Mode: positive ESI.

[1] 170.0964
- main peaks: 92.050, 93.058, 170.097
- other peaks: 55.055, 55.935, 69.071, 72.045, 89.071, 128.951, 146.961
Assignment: Ion formula C12H12N+; adduct and structure open. RT = 13.9 min

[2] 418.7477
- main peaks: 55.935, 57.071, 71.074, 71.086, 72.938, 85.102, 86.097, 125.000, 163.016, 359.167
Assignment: No annotation. RT = 13.9 min

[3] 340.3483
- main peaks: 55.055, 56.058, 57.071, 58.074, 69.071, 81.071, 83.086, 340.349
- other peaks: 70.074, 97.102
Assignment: Best ion formula, uncertain: C22H44NO+. The selected precursor is its M+2 isotope peak. RT = 14.1 min

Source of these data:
Sample origin: Mus musculus domesticus
MS platform: Q Exactive
Study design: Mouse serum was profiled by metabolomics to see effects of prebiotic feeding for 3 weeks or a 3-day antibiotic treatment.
Material: serum
Project: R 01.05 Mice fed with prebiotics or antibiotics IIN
